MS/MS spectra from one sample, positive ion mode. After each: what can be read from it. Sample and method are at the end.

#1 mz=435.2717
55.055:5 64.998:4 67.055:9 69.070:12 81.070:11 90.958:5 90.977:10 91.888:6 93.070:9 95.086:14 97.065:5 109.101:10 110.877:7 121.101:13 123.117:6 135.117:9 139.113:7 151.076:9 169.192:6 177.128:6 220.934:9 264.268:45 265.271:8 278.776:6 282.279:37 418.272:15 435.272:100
Ion formula probably C23H40NaO6+. This scan alone may not settle the call. RT = 5.1 min

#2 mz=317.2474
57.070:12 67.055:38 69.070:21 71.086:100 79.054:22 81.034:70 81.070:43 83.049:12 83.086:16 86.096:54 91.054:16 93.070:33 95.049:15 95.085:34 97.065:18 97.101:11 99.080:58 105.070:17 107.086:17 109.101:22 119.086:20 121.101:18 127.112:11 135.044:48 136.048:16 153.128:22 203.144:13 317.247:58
Small ions: 153.128 C10H17O+, 127.112 C8H15O+, 121.101 C9H13+, 119.086 C9H11+, 109.101 C8H13+, 107.086 C8H11+, 105.070 C8H9+, 99.080 C6H11O+, 97.101 C7H13+, 97.065 C6H9O+, 95.085 C7H11+, 95.049 C6H7O+, 93.070 C7H9+, 91.054 C7H7+, 86.096 C5H12N+, 83.086 C6H11+, 83.049 C5H7O+, 81.070 C6H9+, 81.034 C5H5O+, 79.054 C6H7+, 71.086 C5H11+, 69.070 C5H9+, 67.055 C5H7+, 57.070 C4H9+. Often a marker: 91.054 (benzyl or tropylium), 86.096 (leucine or isoleucine immonium); isomers are possible. RT = 5.1 min

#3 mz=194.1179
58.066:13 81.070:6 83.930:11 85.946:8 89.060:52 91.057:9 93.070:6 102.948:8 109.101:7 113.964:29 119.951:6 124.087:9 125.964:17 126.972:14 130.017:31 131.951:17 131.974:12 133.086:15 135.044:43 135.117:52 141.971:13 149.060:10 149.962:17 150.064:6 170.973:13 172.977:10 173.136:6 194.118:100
Ion formula probably C11H16NO2+. This scan alone may not settle the call. RT = 5.1 min

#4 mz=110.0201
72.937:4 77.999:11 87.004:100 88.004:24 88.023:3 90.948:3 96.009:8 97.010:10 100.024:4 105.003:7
Likely magnesium adduct ion: MgC2H4N3O+. Estimated probability 0.91. RT = 5.1 min

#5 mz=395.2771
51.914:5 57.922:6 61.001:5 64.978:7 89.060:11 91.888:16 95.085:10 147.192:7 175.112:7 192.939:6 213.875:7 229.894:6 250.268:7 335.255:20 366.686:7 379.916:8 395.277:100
Ion formula probably C21H40NaO5+. This scan alone may not settle the call. RT = 5.2 min

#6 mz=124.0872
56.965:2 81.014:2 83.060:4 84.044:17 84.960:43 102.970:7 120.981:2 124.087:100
Ion formula probably C6H10N3+. This spectrum alone may not be enough to confirm it. RT = 5.2 min

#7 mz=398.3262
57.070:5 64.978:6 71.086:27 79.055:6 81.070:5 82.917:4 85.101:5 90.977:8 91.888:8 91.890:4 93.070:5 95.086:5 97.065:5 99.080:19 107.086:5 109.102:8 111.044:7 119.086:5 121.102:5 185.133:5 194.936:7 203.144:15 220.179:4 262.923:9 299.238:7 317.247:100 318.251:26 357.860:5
Likely formula C23H40O4 ([M+NH4]+, ion C23H44NO4+). Estimated probability 0.83. RT = 5.1 min.
Peak assignments: 57.070 = C4H9+; 71.086 = C5H11+; 79.055 = C6H7+; 81.070 = C6H9+; 85.101 = C6H13+; 93.070 = C7H9+; 95.086 = C7H11+; 97.065 = C6H9O+; 99.080 = C6H11O+; 107.086 = C8H11+; 109.102 = C8H13+; 111.044 = C6H7O2+; 119.086 = C9H11+; 121.102 = C9H13+; 185.133 = C14H17+; 203.144 = C14H19O+ (loss of C9H25NO3); 299.238 = C21H31O+ (loss of C2H13NO3); 317.247 = C21H33O2+ (loss of C2H11NO2)

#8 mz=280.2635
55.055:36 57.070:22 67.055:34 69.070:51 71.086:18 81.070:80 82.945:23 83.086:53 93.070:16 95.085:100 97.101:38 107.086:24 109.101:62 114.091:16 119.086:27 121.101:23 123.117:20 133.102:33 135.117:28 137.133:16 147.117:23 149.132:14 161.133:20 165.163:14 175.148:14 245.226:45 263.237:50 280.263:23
Composition C18H34NO+; not identified further. Class: Fatty Acyls. Estimated probability 1.00. RT = 5.2 min.
Peak assignments: 55.055 = C4H7+; 57.070 = C4H9+; 67.055 = C5H7+; 69.070 = C5H9+; 71.086 = C5H11+; 81.070 = C6H9+ (loss of C12H25NO); 83.086 = C6H11+ (loss of C12H23NO); 93.070 = C7H9+ (loss of C11H25NO); 95.085 = C7H11+ (loss of C11H23NO); 97.101 = C7H13+ (loss of C11H21NO); 107.086 = C8H11+ (loss of C10H23NO); 109.101 = C8H13+ (loss of C10H21NO); 114.091 = C6H12NO+ (loss of C12H22); 119.086 = C9H11+ (loss of C9H23NO); 121.101 = C9H13+ (loss of C9H21NO); 123.117 = C9H15+ (loss of C9H19NO); 133.102 = C10H13+ (loss of C8H21NO); 135.117 = C10H15+ (loss of C8H19NO); 137.133 = C10H17+ (loss of C8H17NO); 147.117 = C11H15+ (loss of C7H19NO); 149.132 = C11H17+ (loss of C7H17NO); 165.163 = C12H21+ (loss of C6H13NO); 245.226 = C18H29+ (loss of H2O + NH3); 263.237 = C18H31O+ (loss of NH3); 280.263 = C18H34NO+ (precursor)

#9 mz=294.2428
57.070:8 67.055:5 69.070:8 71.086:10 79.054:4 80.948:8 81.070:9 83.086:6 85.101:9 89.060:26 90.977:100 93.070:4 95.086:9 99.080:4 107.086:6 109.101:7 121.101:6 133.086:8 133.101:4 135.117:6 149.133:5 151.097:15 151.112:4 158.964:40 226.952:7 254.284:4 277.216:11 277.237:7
Composition C18H32NO2+; not identified further. Some main peaks are unassigned, so the spectrum may be mixed. RT = 5.1 min

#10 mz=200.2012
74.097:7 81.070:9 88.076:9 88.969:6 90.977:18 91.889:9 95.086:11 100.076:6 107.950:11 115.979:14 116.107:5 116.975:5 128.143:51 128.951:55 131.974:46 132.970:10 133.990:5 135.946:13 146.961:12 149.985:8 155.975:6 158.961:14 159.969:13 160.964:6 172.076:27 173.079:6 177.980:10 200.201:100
Ion formula probably C12H26NO+. Some main peaks are unassigned, so the spectrum may be mixed. RT = 5.2 min

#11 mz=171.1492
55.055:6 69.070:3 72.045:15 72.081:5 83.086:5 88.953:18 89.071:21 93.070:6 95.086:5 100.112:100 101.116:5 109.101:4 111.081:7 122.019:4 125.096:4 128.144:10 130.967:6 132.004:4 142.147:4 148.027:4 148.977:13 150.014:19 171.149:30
Likely formula C9H18N2O ([M+H]+, ion C9H19N2O+). Estimated probability 0.84. RT = 5.1 min.
Peak assignments: 55.055 = C4H7+ (loss of C5H12N2O); 72.045 = C3H6NO+ (loss of C6H13N); 72.081 = C4H10N+ (loss of C5H9NO); 83.086 = C6H11+ (loss of C3H8N2O); 89.071 = C3H9N2O+ (loss of C6H10); 93.070 = C7H9+ (loss of C2H10N2O); 95.086 = C7H11+ (loss of C2H8N2O); 100.112 = C6H14N+ (loss of C3H5NO); 109.101 = C8H13+ (loss of CH6N2O); 111.081 = C7H11O+ (loss of C2H8N2); 125.096 = C8H13O+ (loss of CH6N2); 128.144 = C8H18N+ (loss of HNCO); 171.149 = C9H19N2O+ (precursor)

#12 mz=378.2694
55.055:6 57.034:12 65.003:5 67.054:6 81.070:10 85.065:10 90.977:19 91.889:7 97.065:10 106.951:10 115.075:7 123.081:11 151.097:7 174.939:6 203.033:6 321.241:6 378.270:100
Ion formula probably C21H38NaO4+. The selected precursor is its M+1 isotope peak. Estimated probability 0.61. RT = 5.1 min

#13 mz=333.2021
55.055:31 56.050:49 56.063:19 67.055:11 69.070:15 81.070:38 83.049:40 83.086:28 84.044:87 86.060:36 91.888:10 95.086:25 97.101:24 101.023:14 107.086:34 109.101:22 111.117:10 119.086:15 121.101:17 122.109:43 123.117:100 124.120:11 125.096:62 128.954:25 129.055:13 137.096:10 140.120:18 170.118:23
Ion formula probably C15H29N2O6+. Another ion of the same compound would help confirm this. Estimated probability 0.62. RT = 5.1 min.
Peak assignments: 55.055 = C4H7+; 56.050 = C3H6N+; 67.055 = C5H7+; 69.070 = C5H9+; 81.070 = C6H9+; 83.049 = C5H7O+; 83.086 = C6H11+; 84.044 = C4H6NO+; 86.060 = C4H8NO+; 95.086 = C7H11+; 97.101 = C7H13+; 101.023 = C4H5O3+; 107.086 = C8H11+; 109.101 = C8H13+; 111.117 = C8H15+; 119.086 = C9H11+; 121.101 = C9H13+; 123.117 = C9H15+; 125.096 = C8H13O+; 129.055 = C6H9O3+; 137.096 = C9H13O+ (loss of C6H16N2O5); 170.118 = C9H16NO2+ (loss of C6H13NO4)

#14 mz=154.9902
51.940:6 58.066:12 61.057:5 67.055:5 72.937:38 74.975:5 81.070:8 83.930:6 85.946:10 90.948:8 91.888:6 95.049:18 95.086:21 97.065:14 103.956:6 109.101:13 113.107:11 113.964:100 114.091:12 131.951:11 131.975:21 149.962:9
Likely iron adduct ion: FeC4H7N2O+. Estimated probability 0.96. RT = 5.0 min

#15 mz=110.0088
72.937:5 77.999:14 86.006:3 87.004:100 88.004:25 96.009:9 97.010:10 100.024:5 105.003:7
Likely magnesium adduct ion: MgC3H4NO2+. Estimated probability 0.94. RT = 5.1 min

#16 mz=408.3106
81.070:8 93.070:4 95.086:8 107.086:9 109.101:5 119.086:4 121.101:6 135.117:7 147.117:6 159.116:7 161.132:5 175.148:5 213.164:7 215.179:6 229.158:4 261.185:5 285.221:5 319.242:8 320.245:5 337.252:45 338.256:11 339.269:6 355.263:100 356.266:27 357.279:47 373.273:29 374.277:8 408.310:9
[M+NH4]+ of C24H38O4; a weak lead is 7alpha-hydroxy-3-oxo-5beta-cholan-24-oate, CC(CCC(=O)O)C1CCC2C3C(O)CC4CC(=O)CCC4(C)C3CCC12C or something close to it. Class: Steroids and steroid derivatives. Estimated probability 0.69. RT = 5.0 min.
Peak assignments: 81.070 = C6H9+; 93.070 = C7H9+; 95.086 = C7H11+; 107.086 = C8H11+; 109.101 = C8H13+; 119.086 = C9H11+; 121.101 = C9H13+; 135.117 = C10H15+; 147.117 = C11H15+; 159.116 = C12H15+; 161.132 = C12H17+; 175.148 = C13H19+; 213.164 = C16H21+ (loss of C8H21NO4); 215.179 = C16H23+ (loss of C8H19NO4); 261.185 = C17H25O2+ (loss of C7H17NO2); 319.242 = C24H31+ (loss of H11NO4); 337.252 = C24H33O+ (loss of H9NO3); 355.263 = C24H35O2+ (loss of 2 H2O + NH3); 373.273 = C24H37O3+ (loss of H2O + NH3); 408.310 = C24H42NO4+ (precursor)
Ranked candidates for C24H38O4 [M+NH4]+: 7alpha-hydroxy-3-oxo-5beta-cholan-24-oate, CC(CCC(=O)O)C1CCC2C3C(O)CC4CC(=O)CCC4(C)C3CCC12C (41%); 12alpha-hydroxy-3-oxo-5beta-cholan-24-oate, CC(CCC(=O)O)C1CCC2C3CCC4CC(=O)CCC4(C)C3CC(O)C12C (24%); 3beta-Hydroxy-11-oxo-5beta-cholan-24-oic Acid, CC(CCC(=O)O)C1CCC2C3CCC4CC(O)CCC4(C)C3C(=O)CC12C (6%); CC(CCC(=O)O)C1CCC2C3CC(=O)C4CC(O)CCC4(C)C3CCC12C (5%); something else (24%)

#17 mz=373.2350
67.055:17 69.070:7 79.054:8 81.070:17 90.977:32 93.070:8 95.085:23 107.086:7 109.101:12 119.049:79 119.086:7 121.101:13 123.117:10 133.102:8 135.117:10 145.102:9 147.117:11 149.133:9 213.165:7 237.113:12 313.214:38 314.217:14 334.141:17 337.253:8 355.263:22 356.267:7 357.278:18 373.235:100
Ion formula probably C21H34NaO4+. Another ion of the same compound would help confirm this. Estimated probability 0.53. RT = 5.0 min.
Peak assignments: 67.055 = C5H7+; 69.070 = C5H9+; 79.054 = C6H7+; 81.070 = C6H9+; 93.070 = C7H9+; 95.085 = C7H11+; 107.086 = C8H11+; 109.101 = C8H13+; 119.049 = C8H7O+; 119.086 = C9H11+; 121.101 = C9H13+; 123.117 = C9H15+; 133.102 = C10H13+; 135.117 = C10H15+; 145.102 = C11H13+; 147.117 = C11H15+; 149.133 = C11H17+; 213.165 = C16H21+ (loss of C5H13NaO4); 237.113 = C13H17O4+ (loss of C8H17Na); 313.214 = C19H30NaO2+ (loss of C2H4O2); 373.235 = C21H34NaO4+ (precursor)

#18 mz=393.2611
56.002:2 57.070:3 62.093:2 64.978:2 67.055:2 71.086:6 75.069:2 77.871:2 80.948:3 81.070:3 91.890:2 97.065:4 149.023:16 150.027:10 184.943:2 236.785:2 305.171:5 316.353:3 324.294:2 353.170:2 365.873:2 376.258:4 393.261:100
Composition C21H38NaO5+; not identified further. Another ion of the same compound would help confirm this. RT = 5.1 min

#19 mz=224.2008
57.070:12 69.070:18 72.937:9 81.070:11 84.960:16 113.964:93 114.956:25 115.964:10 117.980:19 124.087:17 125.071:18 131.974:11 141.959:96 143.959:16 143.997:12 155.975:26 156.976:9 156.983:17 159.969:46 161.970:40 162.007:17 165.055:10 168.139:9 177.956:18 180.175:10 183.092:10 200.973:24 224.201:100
Composition C14H26NO+; not identified further. Some main peaks are unassigned, so the spectrum may be mixed. RT = 5.2 min

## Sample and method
Organism: Homo sapiens
Mass spectrometer: Q Exactive
Preparation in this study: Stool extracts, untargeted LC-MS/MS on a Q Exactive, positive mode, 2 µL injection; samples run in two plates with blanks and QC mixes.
Material: stool
Clinical group: schizophrenia
Method: positive mode, Q Exactive
Dataset: Schizophrenia and aging study
Tags: Metabolomics, Stool, LC/MS
MassIVE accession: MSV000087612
